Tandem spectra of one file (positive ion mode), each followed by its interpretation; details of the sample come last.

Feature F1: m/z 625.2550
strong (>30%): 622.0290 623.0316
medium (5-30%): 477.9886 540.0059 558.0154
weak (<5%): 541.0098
Best ion formula, uncertain: C36H37N2O8+. Some main peaks are unassigned, so the spectrum may be mixed. RT = 3.8 min

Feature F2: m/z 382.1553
strong (>30%): 182.0509 [C8H10N2OS+•] 194.0506 [C7H8N5S+ loss of C9H16O4] 250.1138
medium (5-30%): 183.0535 251.1137 [C11H15N4O3+ loss of C5H9NOS]
[M+H]+ of C16H23N5O4S, probably CSc1nc(NCC=C(C)C)c2ncn(C3OC(CO)C(O)C3O)c2n1. RT = 3.6 min.
Ranked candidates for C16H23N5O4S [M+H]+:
CSc1nc(NCC=C(C)C)c2ncn(C3OC(CO)C(O)C3O)c2n1, p=74%
none of these, p=26%

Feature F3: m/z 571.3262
strong (>30%): 321.1581 [C18H22N2NaO2+] 322.1635 [C15H22N4O4+•] 323.1714 [C15H23N4O4+] 446.2394 447.2455 [C31H31N2O+ loss of CH13N2NaO3] 448.2564 [C25H35N3NaO3+ loss of C7H9NO] 571.3277 [C32H44N4NaO4+ (precursor)]
medium (5-30%): 148.0741 [C7H11NNaO+] 324.1796 402.2536
Best ion formula, uncertain: C32H44N4NaO4+. RT = 3.7 min

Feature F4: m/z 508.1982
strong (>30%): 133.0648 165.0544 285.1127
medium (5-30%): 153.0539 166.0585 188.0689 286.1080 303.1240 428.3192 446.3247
Ranked ion formulas (unconfirmed): C20H34N3O10S+ 0.19. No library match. RT = 3.8 min

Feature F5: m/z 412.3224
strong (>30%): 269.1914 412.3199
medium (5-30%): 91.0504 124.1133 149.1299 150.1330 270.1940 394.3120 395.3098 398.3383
Ion formula C27H42NO2+; adduct and structure open. RT = 4.5 min

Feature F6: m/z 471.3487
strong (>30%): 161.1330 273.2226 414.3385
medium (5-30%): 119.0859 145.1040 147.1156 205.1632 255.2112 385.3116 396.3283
Fragments with one fitting formula: 161.1330 C12H17+, 119.0859 C9H11+. No confident formula. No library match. RT = 4.5 min

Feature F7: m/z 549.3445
strong (>30%): 299.1757 [C18H23N2O2+] 300.1831 [C18H24N2O2+•]
medium (5-30%): 301.1868 424.2603 [C25H34N3O3+ loss of C7H11NO] 425.2669 426.2719 549.3439 [C32H45N4O4+ (precursor)]
C32H45N4O4+; most likely C32H44N4O4 as [M+H]+. No structure assigned. A better scan would help confirm this. RT = 3.7 min

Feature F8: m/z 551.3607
strong (>30%): 301.1907 [C18H25N2O2+] 426.2744 [C25H36N3O3+ loss of C7H11NO] 427.2775 551.3582 [C32H47N4O4+ (precursor)]
medium (5-30%): 300.1833 302.1936
weak (<5%): 428.2806
Best ion formula, uncertain: C32H47N4O4+. RT = 3.8 min

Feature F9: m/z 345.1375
strong (>30%): 166.0784 [C13H10+•] 201.0473 [C13H10Cl+ (*C(c1ccccc1)c1ccc(Cl)cc1)]
medium (5-30%): 165.0705 [C13H9+ loss of C6H13ClN2O2] 167.0832 193.0771 202.0510 203.0454
[M+H]+ of C19H21ClN2O2, probably De(carboxymethoxy) cetirizine acetic acid, O=C(O)CN1CCN(C(c2ccccc2)c2ccc(Cl)cc2)CC1. RT = 3.6 min.
Ranked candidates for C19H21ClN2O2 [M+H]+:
De(carboxymethoxy) cetirizine acetic acid, O=C(O)CN1CCN(C(c2ccccc2)c2ccc(Cl)cc2)CC1, p=78%
none of these, p=22%

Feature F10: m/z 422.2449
strong (>30%): 130.0659 [C9H8N+] 168.1015 [C9H14NO2+] 180.1019 [C10H14NO2+]
medium (5-30%): 131.0685 169.1046 293.1900 [C21H25O+ loss of C4H7N3O2]
weak (<5%): 150.0924 [C9H12NO+] 286.0293
C25H32N3O3+; most likely C25H31N3O3 as [M+H]+. No structure assigned. RT = 4.5 min

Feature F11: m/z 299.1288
strong (>30%): 107.0503 133.0656 [C9H9O+ loss of C9H10O3] 145.0652 [C10H9O+ loss of C8H10O3]
medium (5-30%): 105.0706 [C8H9+ loss of C10H10O4] 134.0695 159.0813 [C11H11O+ loss of C7H8O3] 245.0982 246.0985 248.0884 263.1078 [C18H15O2+ loss of 2 H2O]
Ion formula C18H19O4+; adduct and structure open. RT = 3.5 min

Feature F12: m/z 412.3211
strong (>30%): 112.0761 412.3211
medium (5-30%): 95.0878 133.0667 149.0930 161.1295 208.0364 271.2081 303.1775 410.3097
Best ion formula, uncertain: C27H42NO2+. A better scan would help confirm this. RT = 3.9 min

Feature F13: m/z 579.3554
strong (>30%): 329.1861 [C19H25N2O3+] 422.2434 [C25H32N3O3+ loss of C8H15NO2] 423.2462 455.2802 [C28H39O5+ loss of C5H8N4]
medium (5-30%): 255.1543 315.1680 [C13H23N4O5+] 330.1864 [C23H24NO+] 424.2592 [C25H34N3O3+ loss of C8H13NO2] 456.2790 [C30H36N2O2+•] 547.3237
C33H47N4O5+; most likely C33H46N4O5 as [M+H]+. No structure assigned. RT = 3.7 min

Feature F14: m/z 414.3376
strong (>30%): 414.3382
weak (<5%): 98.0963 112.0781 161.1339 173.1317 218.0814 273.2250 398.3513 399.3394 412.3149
Best ion formula, uncertain: C27H44NO2+. A better scan would help confirm this. RT = 3.6 min

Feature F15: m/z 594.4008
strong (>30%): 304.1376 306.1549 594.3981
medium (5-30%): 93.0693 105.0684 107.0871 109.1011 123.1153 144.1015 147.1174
Fragments with one fitting formula: 147.1174 C11H15+, 109.1011 C8H13+, 93.0693 C7H9+. No confident formula. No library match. RT = 4.5 min

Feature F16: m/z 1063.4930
strong (>30%): 445.2944 [C27H41O5+] 446.3003
medium (5-30%): 145.0494 [C6H9O4+] 163.0599 [C6H11O5+] 295.1024 [C11H19O9+] 325.1144 [C12H21O10+] 331.2275 [C21H31O3+] 409.2721 [C27H37O3+] 427.2834 [C27H39O4+] 607.3445
C50H79O24+; most likely C50H78O24 as [M+H]+. No structure assigned. Likely class: Steroids and steroid derivatives. RT = 4.1 min.
Ranked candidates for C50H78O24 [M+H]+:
CC1CCC2(OC1)OC1CC3C4CCC5CC(OC6OC(CO)C(OC7OC(CO)C(O)C(OC8OCC(O)C(O)C8O)C7OC7OC(CO)C(O)C(O)C7O)C(O)C6O)C(O)CC5(C)C4=CC(=O)C3(C)C1C2C, p=30%
none of these, p=70%

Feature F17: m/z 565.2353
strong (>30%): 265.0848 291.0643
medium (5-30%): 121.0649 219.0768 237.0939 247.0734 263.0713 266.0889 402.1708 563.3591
Ion formula C34H33N2O6+; adduct and structure open. RT = 4.0 min

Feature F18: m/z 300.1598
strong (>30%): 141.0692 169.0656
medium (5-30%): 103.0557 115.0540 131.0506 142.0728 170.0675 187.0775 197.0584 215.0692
Ranked ion formulas (unconfirmed): C18H22NO3+ 0.70. The first would be C18H21NO3 as [M+H]+. If C18H22NO3+: main product ions: 169.0656 C12H9O+, 141.0692 C11H9+, 115.0540 C9H7+. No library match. RT = 4.0 min

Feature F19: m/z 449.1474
strong (>30%): 286.0265 [C15H9ClNO3+ loss of C7H17NO3]
medium (5-30%): 86.0590 251.1819 258.0332 [C14H9ClNO2+ loss of C8H17NO4] 287.0299 288.0223 318.0562 [C19H11ClN2O+•] 320.0515 364.0970
weak (<5%): 123.1173 [C9H15+]
C22H26ClN2O6+; most likely C22H25ClN2O6 as [M+H]+. No structure assigned. RT = 4.4 min.
Ranked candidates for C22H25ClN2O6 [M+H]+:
CCOC(=O)c1c(COCCNC(C)=O)nc(C)c(C(=O)OC)c1-c1ccccc1Cl (in silico), p=22%
none of these, p=78%

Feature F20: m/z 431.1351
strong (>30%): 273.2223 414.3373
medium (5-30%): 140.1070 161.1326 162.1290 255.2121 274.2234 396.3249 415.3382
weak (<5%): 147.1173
Ion formula C20H25ClN2NaO5+; adduct and structure open. This ion alone may not settle the call. Some main peaks are unassigned, so the spectrum may be mixed. RT = 3.7 min

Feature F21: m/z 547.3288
strong (>30%): 299.1768 [C18H23N2O2+] 300.1845 [C18H24N2O2+•]
medium (5-30%): 301.1877 422.2435 [C25H32N3O3+ loss of C7H11NO] 423.2505 [C25H33N3O3+•] 424.2591 [C25H34N3O3+ loss of C7H9NO] 547.3282 [C32H43N4O4+ (precursor)]
C32H43N4O4+; most likely C32H42N4O4 as [M+H]+. No structure assigned. RT = 3.6 min

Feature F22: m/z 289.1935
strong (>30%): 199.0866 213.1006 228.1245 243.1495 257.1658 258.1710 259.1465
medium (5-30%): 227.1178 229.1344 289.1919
Best ion formula, uncertain: C17H25N2O2+. A better scan would help confirm this. RT = 4.5 min

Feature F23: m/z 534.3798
strong (>30%): 427.3192 [C28H43O3+ loss of C3H9NO3] 456.3466 [C29H46NO3+ loss of C2H6O3] 474.3568 [C29H48NO4+ loss of C2H4O2] 475.3609 534.3794 [C31H52NO6+ (precursor)]
medium (5-30%): 299.2354 317.2456 428.3225 457.3454 516.3679 [C31H50NO5+ loss of H2O]
Ion formula C31H52NO6+; adduct and structure open. A better scan would help confirm this. RT = 3.8 min

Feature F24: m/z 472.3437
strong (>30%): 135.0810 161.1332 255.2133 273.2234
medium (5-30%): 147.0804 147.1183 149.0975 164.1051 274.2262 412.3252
Ion formula C29H46NO4+; adduct and structure open. A better scan would help confirm this. RT = 3.5 min

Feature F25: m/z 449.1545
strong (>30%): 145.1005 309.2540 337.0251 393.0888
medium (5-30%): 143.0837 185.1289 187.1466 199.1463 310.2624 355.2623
Fragments with one fitting formula: 145.1005 C11H13+. No confident formula. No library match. RT = 4.5 min

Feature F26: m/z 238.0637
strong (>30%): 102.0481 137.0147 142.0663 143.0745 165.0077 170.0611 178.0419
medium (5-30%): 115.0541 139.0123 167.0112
Best ion formula, uncertain: C13H13KNO+. This ion alone may not settle the call. Some main peaks are unassigned, so the spectrum may be mixed. RT = 3.7 min

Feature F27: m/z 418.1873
strong (>30%): 244.0953 [C11H16O6+•] 289.1296 [C13H21O7+ loss of C9H7N]
medium (5-30%): 130.0628 143.0889 145.1052 187.1483 [C14H19+] 245.0987 251.1800 [C19H23+ loss of C3H5NO7] 365.2819 383.2941
Best ion formula, uncertain: C22H28NO7+. RT = 4.0 min

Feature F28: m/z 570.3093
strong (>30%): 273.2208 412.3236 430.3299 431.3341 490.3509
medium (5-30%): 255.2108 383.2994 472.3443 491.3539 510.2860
C29H48NO8S+; most likely C29H47NO8S as [M+H]+. No structure assigned. RT = 3.9 min

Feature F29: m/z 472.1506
strong (>30%): 263.0832 [C16H11N2O2+] 281.0948 [C19H11N3+•] 309.0891 [C20H11N3O+•]
medium (5-30%): 109.0667 168.1025 206.0860 207.0911 [C14H11N2+] 264.0805 311.0936 472.1565 [C26H22N3O6+ (precursor)]
C26H22N3O6+; most likely C26H21N3O6 as [M+H]+. No structure assigned. A better scan would help confirm this. RT = 4.0 min.
Ranked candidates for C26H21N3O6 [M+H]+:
O=C(NC(Cc1ccc(O)cc1)C(=O)O)c1cc2c([nH]c3ccccc32)c(-c2ccc(CO)o2)n1 (in silico), p=17%
none of these, p=83%

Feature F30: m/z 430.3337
strong (>30%): 161.1327 [C12H17+] 255.2098 [C19H27+ loss of C8H17NO3] 273.2222 [C19H29O+ loss of C8H15NO2] 383.2935 [C26H39O2+ loss of CH5NO] 430.3296 [C27H44NO3+ (precursor)]
medium (5-30%): 121.0658 [C8H9O+] 165.0917 [C10H13O2+] 274.2233 275.0834 384.3029 [C26H40O2+•]
Best ion formula, uncertain: C27H44NO3+. RT = 3.8 min

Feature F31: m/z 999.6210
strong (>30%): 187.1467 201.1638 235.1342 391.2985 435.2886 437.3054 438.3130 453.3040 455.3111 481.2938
No confident formula. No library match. RT = 3.8 min

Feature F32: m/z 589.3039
strong (>30%): 297.1256 [C20H15N3+•] 464.2209 465.2239
medium (5-30%): 298.1319 299.1396 [C17H19N2O3+] 462.1992 464.1439 466.2244 [C27H32NO6+ loss of C6H9N3] 558.0129 589.3063 [C33H41N4O6+ (precursor)]
C33H41N4O6+; most likely C33H40N4O6 as [M+H]+. No structure assigned. RT = 3.9 min.
Ranked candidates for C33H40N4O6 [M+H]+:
CCC1=C(C)C(C=c2[nH]c(=Cc3[nH]c(CC4NC(=O)C(C)=C4CC)c(C)c3CCC(=O)O)c(CCC(=O)O)c2C)=NC1=O, p=47%
none of these, p=53%

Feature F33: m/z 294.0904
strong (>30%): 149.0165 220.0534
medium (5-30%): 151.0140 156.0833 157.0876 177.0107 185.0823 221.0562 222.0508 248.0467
Neutral losses: C2H6O to 248.0467. No confident formula. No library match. RT = 3.6 min

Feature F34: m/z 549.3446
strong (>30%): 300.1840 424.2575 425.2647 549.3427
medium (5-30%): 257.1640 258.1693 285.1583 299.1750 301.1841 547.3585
Best ion formula, uncertain: C32H45N4O4+. RT = 4.5 min

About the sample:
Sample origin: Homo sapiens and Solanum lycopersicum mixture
Mass spectrometer: maXis
Study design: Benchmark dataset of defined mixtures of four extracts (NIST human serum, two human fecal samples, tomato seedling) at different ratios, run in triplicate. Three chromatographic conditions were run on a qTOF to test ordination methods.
Run details: material: mixture of human serum (NIST SRM 1950), human fecal extracts and tomato seedling extract; serum percent: 20; extract: 70/30 methanol/water, SPE Oasis HLB
Dataset: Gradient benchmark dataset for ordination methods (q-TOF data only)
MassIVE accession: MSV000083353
